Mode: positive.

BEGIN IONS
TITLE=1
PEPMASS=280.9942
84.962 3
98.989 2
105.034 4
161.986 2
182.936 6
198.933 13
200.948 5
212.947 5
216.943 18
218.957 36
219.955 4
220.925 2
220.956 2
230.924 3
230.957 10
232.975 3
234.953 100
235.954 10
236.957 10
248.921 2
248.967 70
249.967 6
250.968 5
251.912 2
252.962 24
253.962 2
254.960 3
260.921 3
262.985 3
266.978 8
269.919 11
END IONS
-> Reads as inorganic or metal-containing ion. Observed at 19 s.

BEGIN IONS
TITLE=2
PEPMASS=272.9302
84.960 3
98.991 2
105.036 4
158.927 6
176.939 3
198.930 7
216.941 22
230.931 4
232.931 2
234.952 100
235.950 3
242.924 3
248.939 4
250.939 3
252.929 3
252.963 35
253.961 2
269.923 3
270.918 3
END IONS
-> Reads as inorganic or metal-containing ion. Observed at 116 s.

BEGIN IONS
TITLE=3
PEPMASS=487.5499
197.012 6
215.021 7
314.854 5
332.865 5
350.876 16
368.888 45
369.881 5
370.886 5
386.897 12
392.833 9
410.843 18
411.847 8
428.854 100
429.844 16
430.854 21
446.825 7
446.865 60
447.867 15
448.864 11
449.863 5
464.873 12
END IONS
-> Reads as inorganic or metal-containing ion. Observed at 177 s.

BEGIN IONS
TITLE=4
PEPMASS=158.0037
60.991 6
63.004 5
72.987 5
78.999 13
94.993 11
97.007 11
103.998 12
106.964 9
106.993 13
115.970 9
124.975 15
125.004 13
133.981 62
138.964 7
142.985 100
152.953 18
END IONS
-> Reads as inorganic or metal-containing ion. Observed at 94 s.

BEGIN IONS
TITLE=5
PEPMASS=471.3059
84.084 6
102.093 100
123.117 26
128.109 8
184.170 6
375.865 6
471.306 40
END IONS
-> C24H43N2O7+; most likely C24H42N2O7 as [M+H]+. No structure assigned. Observed at 280 s.
Peaks:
  471.306 C24H43N2O7+ (precursor)
  184.170 C11H22NO+
  123.117 C9H15+
  102.093 C5H12NO+

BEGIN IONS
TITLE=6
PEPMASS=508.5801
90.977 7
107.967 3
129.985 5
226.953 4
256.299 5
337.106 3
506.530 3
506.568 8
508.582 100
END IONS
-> Reads as inorganic or metal-containing ion. This scan alone may not settle the call. Observed at 655 s.

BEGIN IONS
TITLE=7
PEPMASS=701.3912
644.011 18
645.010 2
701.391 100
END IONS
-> Composition C30H62NaO16+; not identified further. This ion alone may not settle the call. Observed at 211 s.

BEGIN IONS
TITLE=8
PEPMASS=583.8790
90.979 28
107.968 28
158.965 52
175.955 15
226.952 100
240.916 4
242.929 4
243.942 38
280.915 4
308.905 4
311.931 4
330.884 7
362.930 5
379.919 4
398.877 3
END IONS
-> Reads as inorganic or metal-containing ion. Observed at 730 s.

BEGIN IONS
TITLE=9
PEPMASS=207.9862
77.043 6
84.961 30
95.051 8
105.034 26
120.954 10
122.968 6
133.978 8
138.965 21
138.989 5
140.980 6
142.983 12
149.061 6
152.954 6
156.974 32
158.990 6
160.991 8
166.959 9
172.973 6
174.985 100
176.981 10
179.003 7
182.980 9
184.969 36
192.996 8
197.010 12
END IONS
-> Reads as inorganic or metal-containing ion. Observed at 21 s.

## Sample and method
Acquired on: impact
Run details: method: C18 RP-UHPLC, positive mode, Bruker Maxis Impact; run type: blank
Project: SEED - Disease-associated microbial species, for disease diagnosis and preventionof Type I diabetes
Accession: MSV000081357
